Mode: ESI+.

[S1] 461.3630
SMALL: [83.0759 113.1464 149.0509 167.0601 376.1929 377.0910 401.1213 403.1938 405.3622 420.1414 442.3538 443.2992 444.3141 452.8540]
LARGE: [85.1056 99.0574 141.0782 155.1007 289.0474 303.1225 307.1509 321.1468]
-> Best ion formula, uncertain: C29H49O4+. Another ion of the same compound would help confirm this. Some main peaks are unassigned, so the spectrum may be mixed. Observed at 28.7 min.

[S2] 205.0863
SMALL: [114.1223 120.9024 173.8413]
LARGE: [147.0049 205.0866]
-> Best ion formula, uncertain: C12H13O3+. Observed at 28.6 min.

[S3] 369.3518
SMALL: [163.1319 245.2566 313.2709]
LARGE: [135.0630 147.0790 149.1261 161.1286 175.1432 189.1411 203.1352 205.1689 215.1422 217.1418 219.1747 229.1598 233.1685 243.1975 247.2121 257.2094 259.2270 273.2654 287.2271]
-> Composition C27H45+; not identified further. This scan alone may not settle the call. Some main peaks are unassigned, so the spectrum may be mixed. Observed at 28.4 min.

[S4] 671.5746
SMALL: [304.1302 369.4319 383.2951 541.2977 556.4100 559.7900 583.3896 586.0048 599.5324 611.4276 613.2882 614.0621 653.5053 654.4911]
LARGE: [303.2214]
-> Composition C45H76NaO2+; not identified further. This scan alone may not settle the call. Observed at 28.5 min.

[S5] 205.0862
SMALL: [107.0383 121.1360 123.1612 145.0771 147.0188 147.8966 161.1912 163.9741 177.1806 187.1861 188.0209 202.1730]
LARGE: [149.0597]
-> Best ion formula, uncertain: C12H13O3+. (p = 0.80). Observed at 28.8 min.
Peak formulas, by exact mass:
- 149.0597 C9H9O2+ (C3H4O lost)

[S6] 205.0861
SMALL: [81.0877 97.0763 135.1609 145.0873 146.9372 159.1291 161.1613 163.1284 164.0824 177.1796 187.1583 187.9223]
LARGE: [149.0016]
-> Best ion formula, uncertain: C12H13O3+. This scan alone may not settle the call. Some main peaks are unassigned, so the spectrum may be mixed. Observed at 28.4 min.

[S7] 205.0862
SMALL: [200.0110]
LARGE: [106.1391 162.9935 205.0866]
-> Best ion formula, uncertain: C12H13O3+. Observed at 28.8 min.

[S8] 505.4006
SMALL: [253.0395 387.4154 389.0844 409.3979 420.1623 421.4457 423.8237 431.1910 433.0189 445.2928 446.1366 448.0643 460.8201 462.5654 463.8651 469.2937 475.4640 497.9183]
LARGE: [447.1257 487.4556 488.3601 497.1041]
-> Best ion formula, uncertain: C30H53N2O4+. This scan alone may not settle the call. Observed at 28.6 min.

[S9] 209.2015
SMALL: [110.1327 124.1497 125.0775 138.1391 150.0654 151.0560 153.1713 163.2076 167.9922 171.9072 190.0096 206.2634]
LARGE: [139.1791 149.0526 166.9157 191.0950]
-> Best ion formula, uncertain: C13H25N2+. This scan alone may not settle the call. Some main peaks are unassigned, so the spectrum may be mixed. Observed at 28.9 min.

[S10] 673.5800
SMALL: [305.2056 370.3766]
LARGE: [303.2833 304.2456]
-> Best ion formula, uncertain: C45H76NaO2+. What was isolated is the M+2 isotope of that ion. Observed at 28.4 min.

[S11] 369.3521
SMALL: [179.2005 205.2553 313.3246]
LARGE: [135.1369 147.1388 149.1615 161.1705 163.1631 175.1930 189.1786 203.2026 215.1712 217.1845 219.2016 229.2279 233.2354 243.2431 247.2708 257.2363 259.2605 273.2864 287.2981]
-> Best ion formula, uncertain: C27H45+. This scan alone may not settle the call. Some main peaks are unassigned, so the spectrum may be mixed. Observed at 28.5 min.

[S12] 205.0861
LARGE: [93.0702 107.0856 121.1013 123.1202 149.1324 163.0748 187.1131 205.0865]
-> Composition C12H13O3+; not identified further. (p = 0.97). Observed at 28.4 min.
Peak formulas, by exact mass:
- 93.0702 C7H9+ (C5H4O3 lost)
- 107.0856 C8H11+ (C4H2O3 lost)
- 121.1013 C9H13+ (C3O3 lost)
- 163.0748 C10H11O2+ (C2H2O lost)
- 205.0865 C12H13O3+ precursor

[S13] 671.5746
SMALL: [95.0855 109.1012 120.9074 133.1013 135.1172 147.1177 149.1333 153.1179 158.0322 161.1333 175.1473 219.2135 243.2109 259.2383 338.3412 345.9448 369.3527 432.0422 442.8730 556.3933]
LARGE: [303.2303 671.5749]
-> A weak lead: CE 18:2, C45H76O2, [M+Na]+. (p = 0.57). Observed at 28.5 min.
Peak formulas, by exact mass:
- 161.1333 C12H17+
- 303.2303 C18H32NaO2+
- 369.3527 C27H45+
- 671.5749 C45H76NaO2+ precursor

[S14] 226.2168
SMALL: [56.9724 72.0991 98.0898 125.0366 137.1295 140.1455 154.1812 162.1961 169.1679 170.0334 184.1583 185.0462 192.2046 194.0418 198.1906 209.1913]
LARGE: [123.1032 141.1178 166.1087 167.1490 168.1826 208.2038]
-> Best ion formula, uncertain: C14H28NO+. Some main peaks are unassigned, so the spectrum may be mixed. Observed at 28.7 min.

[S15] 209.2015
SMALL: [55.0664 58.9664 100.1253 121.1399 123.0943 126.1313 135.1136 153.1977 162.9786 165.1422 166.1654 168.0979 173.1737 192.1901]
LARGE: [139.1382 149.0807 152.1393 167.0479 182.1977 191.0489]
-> Composition C13H25N2+; not identified further. This scan alone may not settle the call. Some main peaks are unassigned, so the spectrum may be mixed. Observed at 28.6 min.

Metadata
Instrument: LTQ Velos ETD
Run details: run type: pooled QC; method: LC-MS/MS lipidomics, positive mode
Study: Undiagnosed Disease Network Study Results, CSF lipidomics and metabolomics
